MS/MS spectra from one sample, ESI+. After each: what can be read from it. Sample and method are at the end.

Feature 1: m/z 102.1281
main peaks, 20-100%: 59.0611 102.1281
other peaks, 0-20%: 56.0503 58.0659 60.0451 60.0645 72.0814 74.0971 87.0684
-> The ion is C6H16N+. This scan alone may not settle the call. RT = 9.5 min

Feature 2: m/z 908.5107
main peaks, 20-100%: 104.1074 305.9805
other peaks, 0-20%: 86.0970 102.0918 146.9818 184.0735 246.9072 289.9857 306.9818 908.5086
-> Small ions: 104.1074 C5H14NO+, 86.0970 C5H12N+. RT = 9.6 min

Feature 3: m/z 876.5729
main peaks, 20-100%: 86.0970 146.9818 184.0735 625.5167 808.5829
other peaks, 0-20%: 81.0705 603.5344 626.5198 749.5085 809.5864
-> Small ions: 86.0970 C5H12N+, 81.0705 C6H9+. RT = 9.6 min

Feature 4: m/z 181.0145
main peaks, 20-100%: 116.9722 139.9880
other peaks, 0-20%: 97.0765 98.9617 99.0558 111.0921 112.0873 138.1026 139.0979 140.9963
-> Likely inorganic or metal-containing ion. RT = 9.6 min

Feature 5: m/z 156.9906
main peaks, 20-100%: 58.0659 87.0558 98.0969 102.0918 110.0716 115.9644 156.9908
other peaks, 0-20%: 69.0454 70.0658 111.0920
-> Unknown. RT = 9.6 min

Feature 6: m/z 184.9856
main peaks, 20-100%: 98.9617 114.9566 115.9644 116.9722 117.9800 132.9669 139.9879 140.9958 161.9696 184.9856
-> Likely inorganic or metal-containing ion. RT = 9.6 min

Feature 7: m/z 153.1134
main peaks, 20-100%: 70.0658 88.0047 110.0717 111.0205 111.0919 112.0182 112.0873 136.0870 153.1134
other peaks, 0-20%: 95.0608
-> The ion is C7H13N4+. This scan alone may not settle the call. RT = 9.7 min

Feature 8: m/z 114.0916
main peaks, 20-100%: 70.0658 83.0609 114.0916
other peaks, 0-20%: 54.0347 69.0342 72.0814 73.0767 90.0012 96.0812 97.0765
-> C6H12NO+; most likely C6H11NO as [M+H]+. No structure assigned. RT = 9.7 min

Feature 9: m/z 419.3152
main peaks, 20-100%: 57.0707 71.0862 85.1017 149.0235
other peaks, 0-20%: 72.0896 86.0970 89.0602 150.0268 151.0966 335.1672
-> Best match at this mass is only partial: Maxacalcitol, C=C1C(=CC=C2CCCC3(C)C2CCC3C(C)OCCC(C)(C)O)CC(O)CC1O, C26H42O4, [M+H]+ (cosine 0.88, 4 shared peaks). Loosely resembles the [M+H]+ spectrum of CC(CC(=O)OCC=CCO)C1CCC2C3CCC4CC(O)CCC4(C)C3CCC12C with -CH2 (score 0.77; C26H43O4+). Candidate ion formulas, none certain: C26H43O4+ (78% of fragment height). Small ions: 85.1017 C6H13+, 71.0862 C5H11+, 57.0707 C4H9+. RT = 9.7 min

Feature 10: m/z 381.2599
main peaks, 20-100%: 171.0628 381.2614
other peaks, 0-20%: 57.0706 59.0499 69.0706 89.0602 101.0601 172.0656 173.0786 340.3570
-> Ion formula probably C20H38NaO5+. RT = 9.7 min

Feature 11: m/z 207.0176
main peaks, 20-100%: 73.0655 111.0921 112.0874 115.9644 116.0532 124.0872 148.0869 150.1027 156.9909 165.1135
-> Not annotated. RT = 9.8 min

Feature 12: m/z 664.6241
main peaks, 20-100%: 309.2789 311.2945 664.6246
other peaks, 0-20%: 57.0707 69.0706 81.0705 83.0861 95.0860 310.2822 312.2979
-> C42H82NO4+; most likely C42H82NO4 as [M]+. No structure assigned. This scan alone may not settle the call. RT = 9.8 min.
Ranked candidates for C42H82NO4 [M]+: CCCCCCCCC=CCCCCCCCC(=O)OCC[N+](C)(C)CCOC(=O)CCCCCCCCCCCCCCCCC (in silico) 0.14; something else 0.86

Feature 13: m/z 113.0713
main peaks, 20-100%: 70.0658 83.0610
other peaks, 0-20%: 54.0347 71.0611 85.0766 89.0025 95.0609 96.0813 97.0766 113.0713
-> Fragment formulas: 83.0610 C4H7N2+, 71.0611 C3H7N2+, 70.0658 C4H8N+, 54.0347 C3H4N+. C5H9N2O+; most likely C5H8N2O as [M+H]+. No structure assigned. RT = 9.8 min

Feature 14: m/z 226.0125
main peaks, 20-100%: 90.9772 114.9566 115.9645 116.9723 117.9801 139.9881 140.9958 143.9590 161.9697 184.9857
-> Likely inorganic or metal-containing ion. RT = 9.8 min

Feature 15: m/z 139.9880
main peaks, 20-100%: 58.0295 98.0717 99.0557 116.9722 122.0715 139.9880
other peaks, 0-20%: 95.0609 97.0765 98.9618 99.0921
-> No confident match or formula. RT = 9.8 min

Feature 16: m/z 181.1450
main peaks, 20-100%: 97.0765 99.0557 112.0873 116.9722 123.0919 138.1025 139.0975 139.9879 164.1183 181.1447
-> Ion formula probably C9H17N4+. RT = 9.9 min

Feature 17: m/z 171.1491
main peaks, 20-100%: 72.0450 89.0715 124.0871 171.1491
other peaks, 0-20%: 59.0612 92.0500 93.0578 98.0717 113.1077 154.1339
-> Main product ions: 89.0715 C3H9N2O+, 72.0450 C3H6NO+. C9H19N2O+; most likely C9H18N2O as [M+H]+. No structure assigned. RT = 9.9 min

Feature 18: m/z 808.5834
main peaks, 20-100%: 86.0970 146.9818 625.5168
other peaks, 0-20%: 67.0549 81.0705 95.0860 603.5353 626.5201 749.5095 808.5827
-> Fragment formulas: 749.5095 C41H75NaO8P+, 146.9818 C2H5NaO4P+, 95.0860 C7H11+, 86.0970 C5H12N+. Ion formula probably C44H84NNaO8P+. Class: Glycerophospholipids. RT = 10.0 min

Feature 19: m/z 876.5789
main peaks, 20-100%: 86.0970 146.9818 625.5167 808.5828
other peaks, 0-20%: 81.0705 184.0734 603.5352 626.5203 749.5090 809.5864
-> Small ions: 86.0970 C5H12N+, 81.0705 C6H9+. RT = 10.0 min

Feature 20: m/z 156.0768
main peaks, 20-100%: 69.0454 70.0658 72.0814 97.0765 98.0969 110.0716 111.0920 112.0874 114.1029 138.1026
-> [M+H]+ of C6H9N3O2; best candidate, uncertain: histidine, NC(Cc1c[nH]cn1)C(=O)O. RT = 10.0 min.
Ranked candidates for C6H9N3O2 [M+H]+: histidine, NC(Cc1c[nH]cn1)C(=O)O 0.62; something else 0.38

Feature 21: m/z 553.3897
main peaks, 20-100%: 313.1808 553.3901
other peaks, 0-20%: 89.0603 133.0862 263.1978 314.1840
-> Assigned ions: 313.1808 C15H30NaO3S+, 263.1978 C15H28NaO2+. C30H58NaO5S+; most likely C30H58O5S as [M+Na]+. No structure assigned. RT = 10.0 min.
Ranked candidates for C30H58O5S [M+Na]+: Didodecyl 3,3'-sulphinylbispropionate, CCCCCCCCCCCCOC(=O)CC[S+]([O-])CCC(=O)OCCCCCCCCCCCC 0.37; something else 0.63

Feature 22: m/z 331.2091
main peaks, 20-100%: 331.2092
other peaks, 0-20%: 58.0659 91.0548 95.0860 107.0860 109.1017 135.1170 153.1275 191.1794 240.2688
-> Small ions: 135.1170 C10H15+, 95.0860 C7H11+, 91.0548 C7H7+. RT = 10.1 min

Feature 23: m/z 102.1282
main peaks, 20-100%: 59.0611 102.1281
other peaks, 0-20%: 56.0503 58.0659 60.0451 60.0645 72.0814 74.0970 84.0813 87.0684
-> Assigned ions: 74.0970 C4H12N+, 58.0659 C3H8N+. The ion is C6H16N+. Possibly formed in the source. RT = 10.1 min

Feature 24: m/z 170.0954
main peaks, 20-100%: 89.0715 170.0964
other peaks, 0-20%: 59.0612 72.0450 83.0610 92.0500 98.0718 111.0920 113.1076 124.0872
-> Ion formula probably C12H12N+. RT = 10.1 min

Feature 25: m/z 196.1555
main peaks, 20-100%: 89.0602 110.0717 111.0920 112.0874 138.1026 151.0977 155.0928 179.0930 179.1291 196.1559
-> The ion is C9H18N5+. Another ion of the same compound would help confirm this. RT = 10.1 min

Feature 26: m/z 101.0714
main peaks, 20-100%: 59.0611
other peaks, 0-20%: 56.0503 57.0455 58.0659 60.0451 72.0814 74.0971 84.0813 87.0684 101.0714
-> Fragments: 60.0451 C2H6NO+, 59.0611 C2H7N2+, 58.0659 C3H8N+, 56.0503 C3H6N+. C4H9N2O+; most likely C4H8N2O as [M+H]+. No structure assigned. RT = 10.2 min

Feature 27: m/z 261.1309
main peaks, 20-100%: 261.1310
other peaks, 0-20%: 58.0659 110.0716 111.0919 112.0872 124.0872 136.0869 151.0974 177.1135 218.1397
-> Small ions: 136.0869 C7H10N3+, 111.0919 C6H11N2+, 58.0659 C3H8N+. RT = 10.2 min

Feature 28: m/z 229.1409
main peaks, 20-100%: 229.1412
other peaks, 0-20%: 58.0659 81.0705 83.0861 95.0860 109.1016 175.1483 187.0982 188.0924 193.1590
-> Unknown. RT = 10.2 min

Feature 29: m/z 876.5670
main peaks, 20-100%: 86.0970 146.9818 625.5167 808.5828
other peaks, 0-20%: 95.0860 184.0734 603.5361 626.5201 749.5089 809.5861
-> Small ions: 95.0860 C7H11+, 86.0970 C5H12N+. RT = 10.3 min

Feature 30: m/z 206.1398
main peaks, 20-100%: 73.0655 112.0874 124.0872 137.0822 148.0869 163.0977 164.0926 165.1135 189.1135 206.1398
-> Ion formula probably C10H16N5+. RT = 10.3 min

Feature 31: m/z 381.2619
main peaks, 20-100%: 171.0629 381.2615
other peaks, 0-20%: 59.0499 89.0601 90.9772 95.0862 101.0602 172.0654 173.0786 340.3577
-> Ion formula probably C20H38NaO5+. RT = 10.3 min

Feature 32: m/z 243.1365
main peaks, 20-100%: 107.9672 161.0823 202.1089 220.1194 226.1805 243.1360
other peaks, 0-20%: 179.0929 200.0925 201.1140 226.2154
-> Ion formula probably C12H15N6+. Another ion of the same compound would help confirm this. RT = 10.3 min

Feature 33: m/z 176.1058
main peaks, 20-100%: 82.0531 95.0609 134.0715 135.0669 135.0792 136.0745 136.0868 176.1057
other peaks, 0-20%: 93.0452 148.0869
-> Small ions: 148.0869 C8H10N3+, 136.0868 C7H10N3+, 134.0715 C7H8N3+. RT = 10.4 min

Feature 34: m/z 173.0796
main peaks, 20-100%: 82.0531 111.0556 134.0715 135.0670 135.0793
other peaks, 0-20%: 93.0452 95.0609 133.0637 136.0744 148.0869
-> Fragments: 135.0670 C6H7N4+, 134.0715 C7H8N3+, 95.0609 C5H7N2+, 93.0452 C5H5N2+. C9H9N4+; most likely C9H8N4 as [M+H]+. No structure assigned. RT = 10.4 min

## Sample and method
MS platform: Q Exactive
Run type: blank
Method: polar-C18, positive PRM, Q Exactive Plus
Title: Massive UTEP BB Pos PRM 04192019
Repository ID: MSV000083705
